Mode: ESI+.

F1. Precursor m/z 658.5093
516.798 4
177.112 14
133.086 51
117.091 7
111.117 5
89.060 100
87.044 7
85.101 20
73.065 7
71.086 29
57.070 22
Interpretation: [M+NH4]+ of C33H68O11; a weak lead is C13-Alcohol-10-ethoxylate, CCCCCCCCCCCCCOCCOCCOCCOCCOCCOCCOCCOCCOCCOCCO or something close to it. Class: Organooxygen compounds. (p = 0.52). Observed at 6.1 min.
Possible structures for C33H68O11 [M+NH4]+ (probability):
C13-Alcohol-10-ethoxylate, CCCCCCCCCCCCCOCCOCCOCCOCCOCCOCCOCCOCCOCCOCCO 38%
CC(C)CCCCCCCCCCOCCOCCOCCOCCOCCOCCOCCOCCOCCOCCO 4%
none of these 58%
Fragment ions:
m/z 57.070 C4H9+
m/z 71.086 C5H11+
m/z 73.065 C4H9O+
m/z 85.101 C6H13+
m/z 87.044 C4H7O2+
m/z 89.060 C4H9O2+
m/z 111.117 C8H15+
m/z 117.091 C6H13O2+
m/z 133.086 C6H13O3+
m/z 177.112 C8H17O4+

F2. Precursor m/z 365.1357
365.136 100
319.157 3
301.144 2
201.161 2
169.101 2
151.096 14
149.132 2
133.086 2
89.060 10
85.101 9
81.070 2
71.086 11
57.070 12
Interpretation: Ion formula probably C20H22NaO5+. (p = 0.66). Observed at 6.1 min.
Fragment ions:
m/z 57.070 C4H9+
m/z 71.086 C5H11+
m/z 81.070 C6H9+
m/z 85.101 C6H13+
m/z 149.132 C11H17+
m/z 151.096 C6H15O4+
m/z 169.101 C13H13+
m/z 301.144 C18H21O4+
m/z 365.136 C20H22NaO5+ precursor

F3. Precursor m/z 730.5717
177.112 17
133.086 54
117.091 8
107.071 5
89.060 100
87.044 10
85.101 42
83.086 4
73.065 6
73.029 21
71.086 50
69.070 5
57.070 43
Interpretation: Fragments with one fitting formula: 133.086 C6H13O3+, 117.091 C6H13O2+, 89.060 C4H9O2+, 87.044 C4H7O2+, 85.101 C6H13+, 73.065 C4H9O+, 73.029 C3H5O2+, 71.086 C5H11+, 69.070 C5H9+, 57.070 C4H9+. Observed at 6.2 min.

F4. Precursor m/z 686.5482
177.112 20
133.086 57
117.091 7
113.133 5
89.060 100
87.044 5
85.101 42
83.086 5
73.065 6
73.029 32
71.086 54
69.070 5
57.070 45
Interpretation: Fragments with one fitting formula: 133.086 C6H13O3+, 117.091 C6H13O2+, 89.060 C4H9O2+, 87.044 C4H7O2+, 85.101 C6H13+, 83.086 C6H11+, 73.065 C4H9O+, 73.029 C3H5O2+, 71.086 C5H11+, 57.070 C4H9+. Observed at 6.2 min.

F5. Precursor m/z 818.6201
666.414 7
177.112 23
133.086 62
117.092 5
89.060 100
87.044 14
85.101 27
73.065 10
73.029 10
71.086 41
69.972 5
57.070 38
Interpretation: [M+NH4]+ of C41H84O14; a weak lead is CCCCCCCCCCCCCCCOCCOCCOCCOCCOCCOCCOCCOCCOCCOCCOCCOCCOCCO or something close to it. Class: Organooxygen compounds. (p = 0.52). Observed at 6.2 min.
Possible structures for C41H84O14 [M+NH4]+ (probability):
CCCCCCCCCCCCCCCOCCOCCOCCOCCOCCOCCOCCOCCOCCOCCOCCOCCOCCO 52%
none of these 48%
Fragment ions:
m/z 57.070 C4H9+
m/z 71.086 C5H11+
m/z 73.029 C3H5O2+
m/z 73.065 C4H9O+
m/z 85.101 C6H13+
m/z 87.044 C4H7O2+
m/z 89.060 C4H9O2+
m/z 117.092 C6H13O2+
m/z 133.086 C6H13O3+
m/z 177.112 C8H17O4+

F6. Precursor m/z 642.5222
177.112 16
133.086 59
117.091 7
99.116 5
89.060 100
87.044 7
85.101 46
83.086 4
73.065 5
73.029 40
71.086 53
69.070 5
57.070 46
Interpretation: Fragments with one fitting formula: 133.086 C6H13O3+, 117.091 C6H13O2+, 89.060 C4H9O2+, 87.044 C4H7O2+, 85.101 C6H13+, 73.065 C4H9O+, 73.029 C3H5O2+, 71.086 C5H11+, 57.070 C4H9+. Observed at 6.2 min.

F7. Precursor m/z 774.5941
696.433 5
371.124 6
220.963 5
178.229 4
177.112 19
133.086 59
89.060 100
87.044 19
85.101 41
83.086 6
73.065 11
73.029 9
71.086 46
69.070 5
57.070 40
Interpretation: Likely formula C39H80O13 ([M+NH4]+, ion C39H84NO13+). (p = 0.78). Observed at 6.2 min.
Possible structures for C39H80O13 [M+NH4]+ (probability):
CCCCCCCCCCCCCCCOCCOCCOCCOCCOCCOCCOCCOCCOCCOCCOCCOCCO 8%
CCCCCCCCCCCCCOCC(C)OCC(C)OCCOCCOCCOCCOCCOCCOCCOCCOCCOCCO (in silico) 3%
CCCCCCCCCCCCOCC(C)OCC(C)OCC(C)OCCOCCOCCOCCOCCOCCOCCOCCOCCO (in silico) 3%
none of these 86%
Fragment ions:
m/z 57.070 C4H9+
m/z 69.070 C5H9+
m/z 71.086 C5H11+
m/z 73.029 C3H5O2+
m/z 73.065 C4H9O+
m/z 83.086 C6H11+
m/z 85.101 C6H13+
m/z 87.044 C4H7O2+
m/z 89.060 C4H9O2+
m/z 133.086 C6H13O3+
m/z 177.112 C8H17O4+

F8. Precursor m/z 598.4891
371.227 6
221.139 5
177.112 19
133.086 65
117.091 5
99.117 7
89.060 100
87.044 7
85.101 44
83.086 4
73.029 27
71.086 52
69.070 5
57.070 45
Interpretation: [M+NH4]+ of C31H64O9; a weak lead is CCCCCCCCCCCCCCCOCCOCCOCCOCCOCCOCCOCCOCCO or something close to it. Class: Organooxygen compounds. (p = 0.65). Observed at 6.2 min.
Possible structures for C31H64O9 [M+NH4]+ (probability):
CCCCCCCCCCCCCCCOCCOCCOCCOCCOCCOCCOCCOCCO 65%
none of these 35%
Fragment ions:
m/z 57.070 C4H9+
m/z 69.070 C5H9+
m/z 71.086 C5H11+
m/z 73.029 C3H5O2+
m/z 83.086 C6H11+
m/z 85.101 C6H13+
m/z 87.044 C4H7O2+
m/z 99.117 C7H15+
m/z 117.091 C6H13O2+
m/z 371.227 C16H35O9+

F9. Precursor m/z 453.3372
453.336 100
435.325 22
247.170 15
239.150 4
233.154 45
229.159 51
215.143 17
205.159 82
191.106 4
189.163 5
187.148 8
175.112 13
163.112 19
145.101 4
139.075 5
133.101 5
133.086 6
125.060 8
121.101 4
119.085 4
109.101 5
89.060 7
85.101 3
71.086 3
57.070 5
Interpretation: Ion formula C30H45O3+; adduct and structure open. A better scan would help confirm this. (p = 0.96). Observed at 6.2 min.
Fragment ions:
m/z 57.070 C4H9+
m/z 71.086 C5H11+
m/z 85.101 C6H13+
m/z 109.101 C8H13+
m/z 119.085 C9H11+
m/z 121.101 C9H13+
m/z 125.060 C7H9O2+
m/z 133.101 C10H13+
m/z 139.075 C8H11O2+
m/z 145.101 C11H13+
m/z 163.112 C11H15O+
m/z 175.112 C12H15O+
m/z 187.148 C14H19+
m/z 189.163 C14H21+
m/z 191.106 C12H15O2+
m/z 205.159 C14H21O+
m/z 215.143 C15H19O+
m/z 229.159 C16H21O+
m/z 233.154 C15H21O2+
m/z 247.170 C16H23O2+
m/z 435.325 C30H43O2+
m/z 453.336 C30H45O3+ precursor

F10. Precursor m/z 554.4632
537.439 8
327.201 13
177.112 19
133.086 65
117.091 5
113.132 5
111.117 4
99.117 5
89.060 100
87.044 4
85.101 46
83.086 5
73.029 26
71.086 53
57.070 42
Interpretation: [M+NH4]+ of C29H60O8; a weak lead is CCCCCCCCCCCCCCCOCCOCCOCCOCCOCCOCCOCCO or something close to it. Class: Organooxygen compounds. (p = 0.65). Observed at 6.2 min.
Possible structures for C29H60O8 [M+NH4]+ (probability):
CCCCCCCCCCCCCCCOCCOCCOCCOCCOCCOCCOCCO 65%
none of these 35%
Fragment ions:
m/z 57.070 C4H9+
m/z 71.086 C5H11+
m/z 73.029 C3H5O2+
m/z 83.086 C6H11+
m/z 85.101 C6H13+
m/z 87.044 C4H7O2+
m/z 99.117 C7H15+
m/z 111.117 C8H15+
m/z 113.132 C8H17+
m/z 117.091 C6H13O2+
m/z 327.201 C14H31O8+

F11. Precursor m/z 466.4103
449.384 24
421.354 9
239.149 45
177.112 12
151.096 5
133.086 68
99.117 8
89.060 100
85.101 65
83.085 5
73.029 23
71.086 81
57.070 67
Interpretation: [M+NH4]+ of C25H52O6; a weak lead is CCCCCCCCCCCCCCCOCCOCCOCCOCCOCCO or something close to it. Class: Organooxygen compounds. (p = 0.55). Observed at 6.3 min.
Possible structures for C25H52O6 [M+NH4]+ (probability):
CCCCCCCCCCCCCCCOCCOCCOCCOCCOCCO 55%
none of these 45%
Fragment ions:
m/z 57.070 C4H9+
m/z 71.086 C5H11+
m/z 73.029 C3H5O2+
m/z 83.085 C6H11+
m/z 85.101 C6H13+
m/z 99.117 C7H15+
m/z 151.096 C6H15O4+
m/z 239.149 C10H23O6+
m/z 421.354 C23H49O6+
m/z 449.384 C25H53O6+

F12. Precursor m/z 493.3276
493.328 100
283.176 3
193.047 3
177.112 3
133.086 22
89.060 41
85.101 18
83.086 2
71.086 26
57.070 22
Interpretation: Ion formula probably C30H46NaO4+. This ion alone may not settle the call. (p = 0.80). Observed at 6.3 min.
Fragment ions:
m/z 57.070 C4H9+
m/z 71.086 C5H11+
m/z 83.086 C6H11+
m/z 85.101 C6H13+
m/z 193.047 C8H10NaO4+
m/z 493.328 C30H46NaO4+ precursor

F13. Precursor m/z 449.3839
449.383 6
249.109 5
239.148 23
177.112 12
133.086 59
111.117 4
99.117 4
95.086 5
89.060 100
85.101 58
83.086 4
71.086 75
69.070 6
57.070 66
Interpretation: [M+H]+ of C25H52O6; a weak lead is CCCCCCCCCCCCCCCOCCOCCOCCOCCOCCO or something close to it. Class: Organooxygen compounds. (p = 0.62). Observed at 6.3 min.
Possible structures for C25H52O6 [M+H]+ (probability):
CCCCCCCCCCCCCCCOCCOCCOCCOCCOCCO 62%
none of these 38%
Fragment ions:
m/z 57.070 C4H9+
m/z 69.070 C5H9+
m/z 71.086 C5H11+
m/z 83.086 C6H11+
m/z 85.101 C6H13+
m/z 95.086 C7H11+
m/z 99.117 C7H15+
m/z 111.117 C8H15+
m/z 239.148 C10H23O6+
m/z 449.383 C25H53O6+ precursor

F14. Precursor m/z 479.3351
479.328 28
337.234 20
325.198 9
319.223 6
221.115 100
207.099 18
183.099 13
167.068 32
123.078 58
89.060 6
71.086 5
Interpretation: Ion formula probably C26H48NaO6+. A better scan would help confirm this. (p = 0.73). Observed at 6.3 min.
Fragment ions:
m/z 71.086 C5H11+
m/z 123.078 C6H12NaO+
m/z 167.068 C7H12NaO3+
m/z 183.099 C8H16NaO3+
m/z 207.099 C10H16NaO3+
m/z 221.115 C11H18NaO3+
m/z 325.198 C16H30NaO5+
m/z 337.234 C18H34NaO4+

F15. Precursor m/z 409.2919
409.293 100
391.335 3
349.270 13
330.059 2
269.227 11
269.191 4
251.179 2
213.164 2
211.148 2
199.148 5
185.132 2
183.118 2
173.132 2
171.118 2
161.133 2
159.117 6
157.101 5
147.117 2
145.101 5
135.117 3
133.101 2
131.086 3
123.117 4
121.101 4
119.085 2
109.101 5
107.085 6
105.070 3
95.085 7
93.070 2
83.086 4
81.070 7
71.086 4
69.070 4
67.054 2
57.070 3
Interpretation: Mass differences fit C2H4O2 to 349.270. Fragments with one fitting formula: 173.132 C13H17+, 161.133 C12H17+, 159.117 C12H15+, 157.101 C12H13+, 147.117 C11H15+, 145.101 C11H13+, 135.117 C10H15+, 133.101 C10H13+, 131.086 C10H11+, 123.117 C9H15+, 121.101 C9H13+, 119.085 C9H11+, 109.101 C8H13+, 107.085 C8H11+, 105.070 C8H9+, 95.085 C7H11+, 93.070 C7H9+, 83.086 C6H11+, 81.070 C6H9+, 71.086 C5H11+, 69.070 C5H9+, 67.054 C5H7+, 57.070 C4H9+. Tentative formulas, best first: C22H42NaO5+ (96% of fragment height). Observed at 6.3 min.

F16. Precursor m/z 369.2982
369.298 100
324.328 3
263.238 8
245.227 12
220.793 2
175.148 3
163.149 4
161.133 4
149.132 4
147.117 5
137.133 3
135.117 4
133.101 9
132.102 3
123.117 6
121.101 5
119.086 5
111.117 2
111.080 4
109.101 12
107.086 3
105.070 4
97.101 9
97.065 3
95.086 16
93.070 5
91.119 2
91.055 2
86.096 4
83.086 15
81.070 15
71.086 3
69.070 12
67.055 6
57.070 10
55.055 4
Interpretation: Fragments with one fitting formula: 163.149 C12H19+, 161.133 C12H17+, 149.132 C11H17+, 147.117 C11H15+, 137.133 C10H17+, 135.117 C10H15+, 133.101 C10H13+, 132.102 C6H14NO2+, 123.117 C9H15+, 121.101 C9H13+, 119.086 C9H11+, 111.117 C8H15+, 111.080 C7H11O+, 109.101 C8H13+, 107.086 C8H11+, 105.070 C8H9+, 97.101 C7H13+, 97.065 C6H9O+, 95.086 C7H11+, 93.070 C7H9+, 91.055 C7H7+, 86.096 C5H12N+, 83.086 C6H11+, 81.070 C6H9+, 71.086 C5H11+, 69.070 C5H9+, 67.055 C5H7+, 57.070 C4H9+, 55.055 C4H7+. Observed at 6.3 min.

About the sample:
Organism or sample type: Homo sapiens
MS platform: Q Exactive
Study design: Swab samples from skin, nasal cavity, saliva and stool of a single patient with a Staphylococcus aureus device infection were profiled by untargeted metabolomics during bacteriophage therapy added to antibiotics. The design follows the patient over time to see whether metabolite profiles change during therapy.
Sample: extract: ethanol-water (1:1); treatment: bacteriophage therapy with antibiotics; method: C18 reverse phase, positive ESI, Q Exactive; clinical group: Staphylococcus aureus device infection; time: day 19; material: skin swab
Dataset: Bacteriophage
